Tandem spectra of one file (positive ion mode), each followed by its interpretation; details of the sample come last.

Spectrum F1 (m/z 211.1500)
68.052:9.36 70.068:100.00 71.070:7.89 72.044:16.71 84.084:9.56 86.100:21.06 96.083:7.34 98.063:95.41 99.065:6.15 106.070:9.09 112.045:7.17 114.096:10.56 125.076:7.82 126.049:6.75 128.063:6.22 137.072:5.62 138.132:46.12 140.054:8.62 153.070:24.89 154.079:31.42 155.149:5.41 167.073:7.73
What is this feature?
No formula scored well. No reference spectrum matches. Eluted at 1.1 min.

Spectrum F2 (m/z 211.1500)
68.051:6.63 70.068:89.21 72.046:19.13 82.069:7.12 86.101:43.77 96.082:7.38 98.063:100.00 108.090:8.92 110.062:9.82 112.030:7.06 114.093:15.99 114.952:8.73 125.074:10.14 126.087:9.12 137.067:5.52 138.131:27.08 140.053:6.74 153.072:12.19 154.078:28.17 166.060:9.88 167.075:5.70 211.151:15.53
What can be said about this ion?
No formula scored well. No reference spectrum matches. Eluted at 1.1 min.

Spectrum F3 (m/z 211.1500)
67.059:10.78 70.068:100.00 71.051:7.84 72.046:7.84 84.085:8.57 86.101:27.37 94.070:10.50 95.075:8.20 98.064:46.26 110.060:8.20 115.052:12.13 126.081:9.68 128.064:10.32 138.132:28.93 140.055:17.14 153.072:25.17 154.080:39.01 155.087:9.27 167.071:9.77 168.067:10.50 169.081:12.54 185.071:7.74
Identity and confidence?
Fragments with one fitting formula: 155.087 C12H11+, 153.072 C12H9+. No formula scored well. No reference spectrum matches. Eluted at 1.2 min.

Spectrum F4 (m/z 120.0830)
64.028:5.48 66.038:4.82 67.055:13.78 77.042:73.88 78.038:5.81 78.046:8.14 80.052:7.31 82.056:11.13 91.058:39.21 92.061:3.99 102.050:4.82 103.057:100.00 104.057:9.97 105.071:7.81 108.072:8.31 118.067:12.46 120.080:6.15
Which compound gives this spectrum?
Losses from the precursor: NH3 to 103.057. Fragments with one fitting formula: 105.071 C8H9+, 67.055 C5H7+. No formula scored well. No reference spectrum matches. Eluted at 1.2 min.

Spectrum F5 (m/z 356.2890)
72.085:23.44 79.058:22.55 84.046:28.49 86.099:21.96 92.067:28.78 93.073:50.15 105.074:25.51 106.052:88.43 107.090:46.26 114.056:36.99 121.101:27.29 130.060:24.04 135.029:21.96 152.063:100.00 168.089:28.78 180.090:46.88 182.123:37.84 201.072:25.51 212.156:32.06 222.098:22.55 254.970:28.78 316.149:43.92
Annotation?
Fragments with one fitting formula: 114.056 C5H8NO2+. No formula scored well. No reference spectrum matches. Eluted at 1.4 min.

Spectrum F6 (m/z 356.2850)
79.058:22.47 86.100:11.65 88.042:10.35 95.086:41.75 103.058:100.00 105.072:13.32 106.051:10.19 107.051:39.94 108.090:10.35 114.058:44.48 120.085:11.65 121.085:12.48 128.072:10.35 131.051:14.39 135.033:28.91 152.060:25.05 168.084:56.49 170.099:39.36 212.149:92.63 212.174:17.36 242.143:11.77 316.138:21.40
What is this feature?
Fragments with one fitting formula: 128.072 C6H10NO2+, 107.051 C7H7O+, 106.051 C3H8NO3+, 95.086 C7H11+. No formula scored well. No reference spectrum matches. Eluted at 1.4 min.

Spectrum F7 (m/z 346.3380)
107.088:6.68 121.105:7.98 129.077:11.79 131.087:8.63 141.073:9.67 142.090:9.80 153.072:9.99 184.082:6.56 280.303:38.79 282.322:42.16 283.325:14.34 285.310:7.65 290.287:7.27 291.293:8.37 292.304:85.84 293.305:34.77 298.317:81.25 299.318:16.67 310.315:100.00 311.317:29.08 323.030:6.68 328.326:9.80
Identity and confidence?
Losses from the precursor: 2 H2O to 310.315, 3 H2O to 292.304, CH2O2 + H2O to 282.322. No formula scored well. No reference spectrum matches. Eluted at 1.4 min.

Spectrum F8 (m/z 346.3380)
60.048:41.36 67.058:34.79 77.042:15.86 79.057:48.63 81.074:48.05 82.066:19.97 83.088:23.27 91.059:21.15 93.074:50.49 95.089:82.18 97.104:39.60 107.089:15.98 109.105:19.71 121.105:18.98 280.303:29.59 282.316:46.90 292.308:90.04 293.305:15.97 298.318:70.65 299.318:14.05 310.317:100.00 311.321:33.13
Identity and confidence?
Losses from the precursor: 2 H2O to 310.317. No formula scored well. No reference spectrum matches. Eluted at 1.4 min.

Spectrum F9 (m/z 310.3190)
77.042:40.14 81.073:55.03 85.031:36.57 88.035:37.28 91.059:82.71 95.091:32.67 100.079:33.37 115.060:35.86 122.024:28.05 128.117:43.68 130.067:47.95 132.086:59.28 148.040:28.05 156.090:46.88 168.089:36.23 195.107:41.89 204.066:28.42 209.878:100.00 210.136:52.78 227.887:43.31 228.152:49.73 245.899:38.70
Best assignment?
No formula scored well. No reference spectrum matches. Eluted at 1.4 min.

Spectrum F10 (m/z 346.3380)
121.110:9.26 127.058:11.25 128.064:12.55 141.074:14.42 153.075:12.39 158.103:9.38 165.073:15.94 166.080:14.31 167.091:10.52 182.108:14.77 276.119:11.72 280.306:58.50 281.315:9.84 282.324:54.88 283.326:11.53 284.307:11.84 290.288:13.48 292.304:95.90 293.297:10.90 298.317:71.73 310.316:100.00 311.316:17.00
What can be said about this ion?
Losses from the precursor: 2 H2O to 310.316. No formula scored well. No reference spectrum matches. Eluted at 1.4 min.

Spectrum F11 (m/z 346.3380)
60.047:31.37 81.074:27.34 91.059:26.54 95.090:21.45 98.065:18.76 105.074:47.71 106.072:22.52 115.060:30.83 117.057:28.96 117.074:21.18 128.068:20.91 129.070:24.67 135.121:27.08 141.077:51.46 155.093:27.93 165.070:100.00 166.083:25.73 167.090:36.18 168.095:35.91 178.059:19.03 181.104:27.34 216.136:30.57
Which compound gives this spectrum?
Fragments with one fitting formula: 129.070 C10H9+. No formula scored well. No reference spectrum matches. Eluted at 1.5 min.

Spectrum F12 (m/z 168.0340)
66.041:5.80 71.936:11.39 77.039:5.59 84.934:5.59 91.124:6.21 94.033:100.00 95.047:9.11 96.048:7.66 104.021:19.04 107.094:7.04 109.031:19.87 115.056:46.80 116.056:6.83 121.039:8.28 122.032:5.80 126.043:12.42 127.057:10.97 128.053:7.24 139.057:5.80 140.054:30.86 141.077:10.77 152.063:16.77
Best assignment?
Losses from the precursor: C2H2O3 to 94.033. Fragments with one fitting formula: 77.039 C6H5+. No formula scored well. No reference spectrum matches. Eluted at 1.5 min.

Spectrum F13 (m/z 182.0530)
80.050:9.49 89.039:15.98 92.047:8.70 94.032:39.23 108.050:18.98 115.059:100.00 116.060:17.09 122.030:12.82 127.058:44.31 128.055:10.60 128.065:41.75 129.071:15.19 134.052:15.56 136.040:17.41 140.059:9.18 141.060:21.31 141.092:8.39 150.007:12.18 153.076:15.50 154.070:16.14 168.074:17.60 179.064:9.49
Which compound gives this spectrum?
No formula scored well. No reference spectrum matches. Eluted at 1.5 min.

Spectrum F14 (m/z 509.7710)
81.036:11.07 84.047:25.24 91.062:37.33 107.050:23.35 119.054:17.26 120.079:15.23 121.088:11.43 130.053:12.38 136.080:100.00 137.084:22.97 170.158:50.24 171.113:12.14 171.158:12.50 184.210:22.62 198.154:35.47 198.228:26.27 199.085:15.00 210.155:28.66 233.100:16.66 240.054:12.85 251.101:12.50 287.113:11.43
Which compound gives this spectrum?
Fragments with one fitting formula: 121.088 C5H13O3+, 107.050 C7H7O+. No formula scored well. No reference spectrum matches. Eluted at 1.5 min.

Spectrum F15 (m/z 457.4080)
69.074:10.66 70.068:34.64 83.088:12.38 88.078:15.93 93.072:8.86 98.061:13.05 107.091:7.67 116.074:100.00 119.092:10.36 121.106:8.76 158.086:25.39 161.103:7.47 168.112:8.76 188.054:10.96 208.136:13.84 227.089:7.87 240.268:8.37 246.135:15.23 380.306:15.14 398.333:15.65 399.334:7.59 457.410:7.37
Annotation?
Losses from the precursor: C3H9N to 398.333. Fragments with one fitting formula: 98.061 C5H8NO+. No formula scored well. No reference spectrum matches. Eluted at 1.6 min.

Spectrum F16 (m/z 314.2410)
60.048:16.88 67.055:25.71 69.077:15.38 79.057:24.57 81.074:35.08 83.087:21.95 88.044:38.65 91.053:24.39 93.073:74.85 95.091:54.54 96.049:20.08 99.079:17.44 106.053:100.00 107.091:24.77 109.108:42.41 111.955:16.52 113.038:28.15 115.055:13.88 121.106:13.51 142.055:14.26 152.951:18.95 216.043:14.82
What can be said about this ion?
Fragments with one fitting formula: 83.087 C6H11+, 67.055 C5H7+. No formula scored well. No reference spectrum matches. Eluted at 1.7 min.

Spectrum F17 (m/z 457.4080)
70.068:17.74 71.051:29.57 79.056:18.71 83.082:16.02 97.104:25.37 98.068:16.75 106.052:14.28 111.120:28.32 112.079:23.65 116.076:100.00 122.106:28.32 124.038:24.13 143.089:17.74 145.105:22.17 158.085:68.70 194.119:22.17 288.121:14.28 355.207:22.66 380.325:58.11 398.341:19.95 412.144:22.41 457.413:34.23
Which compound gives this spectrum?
No formula scored well. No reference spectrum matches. Eluted at 1.7 min.

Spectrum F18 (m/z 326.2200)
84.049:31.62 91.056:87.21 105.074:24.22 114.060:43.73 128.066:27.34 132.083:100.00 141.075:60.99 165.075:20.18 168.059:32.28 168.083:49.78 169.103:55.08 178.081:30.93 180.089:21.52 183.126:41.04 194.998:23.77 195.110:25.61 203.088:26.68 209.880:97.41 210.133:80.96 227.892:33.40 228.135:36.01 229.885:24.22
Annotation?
No formula scored well. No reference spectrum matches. Eluted at 1.7 min.

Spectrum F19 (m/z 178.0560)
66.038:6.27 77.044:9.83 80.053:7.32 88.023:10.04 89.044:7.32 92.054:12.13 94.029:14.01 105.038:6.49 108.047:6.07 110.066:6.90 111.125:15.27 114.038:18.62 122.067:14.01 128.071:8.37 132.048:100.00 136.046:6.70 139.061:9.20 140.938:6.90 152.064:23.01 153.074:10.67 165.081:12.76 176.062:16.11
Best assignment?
Losses from the precursor: CH2O2 + H2O to 114.038, C3H2O3 to 92.054. No formula scored well. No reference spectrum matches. Eluted at 1.8 min.

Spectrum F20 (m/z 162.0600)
77.039:14.98[C6H5+ loss of H7NO2S] 77.046:5.32 79.032:4.59 80.931:7.53 81.074:4.40 86.010:7.71 89.042:100.00[C4H9S+ loss of C2H3NO2] 90.038:8.26[C3H8NS+ loss of C3H4O2] 91.047:4.95 91.058:9.36[C4H11S+ loss of C2HNO2] 98.012:6.97 116.053:71.58 117.058:5.32 120.055:4.77 122.011:4.40 128.077:5.32 132.061:4.59 134.071:13.02 135.089:4.77 139.056:9.54 144.050:41.48[C6H10NOS+ loss of H2O] 162.059:17.43[C6H12NO2S+ (precursor)]
Identity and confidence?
Best ion formula, uncertain: C6H12NO2S+. This ion alone may not settle the call. (p = 0.62). Eluted at 1.8 min.

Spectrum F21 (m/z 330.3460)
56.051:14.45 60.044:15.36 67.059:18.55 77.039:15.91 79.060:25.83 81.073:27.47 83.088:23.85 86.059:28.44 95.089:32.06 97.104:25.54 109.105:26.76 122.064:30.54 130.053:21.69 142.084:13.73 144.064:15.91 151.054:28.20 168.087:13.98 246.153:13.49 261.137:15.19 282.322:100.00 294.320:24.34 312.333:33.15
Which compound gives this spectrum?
Fragments with one fitting formula: 77.039 C6H5+, 60.044 C2H6NO+, 56.051 C3H6N+. No formula scored well. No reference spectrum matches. Eluted at 1.9 min.

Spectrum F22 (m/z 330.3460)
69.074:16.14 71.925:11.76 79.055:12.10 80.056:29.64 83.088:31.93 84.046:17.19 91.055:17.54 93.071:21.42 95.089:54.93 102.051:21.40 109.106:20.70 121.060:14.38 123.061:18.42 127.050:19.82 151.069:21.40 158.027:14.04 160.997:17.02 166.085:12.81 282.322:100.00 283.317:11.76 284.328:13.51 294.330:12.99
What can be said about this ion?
Fragments with one fitting formula: 127.050 C5H7N2O2+, 93.071 C7H9+, 91.055 C7H7+, 79.055 C6H7+. No formula scored well. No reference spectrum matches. Eluted at 1.9 min.

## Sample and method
Source: Bacillus velezensis and Rhizoctonia solani
Instrument: Xevo G2 Q-Tof
Preparation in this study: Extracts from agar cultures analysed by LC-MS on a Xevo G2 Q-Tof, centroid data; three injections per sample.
Treatment: co-culture with R. solani
Setting: interaction zone
Project: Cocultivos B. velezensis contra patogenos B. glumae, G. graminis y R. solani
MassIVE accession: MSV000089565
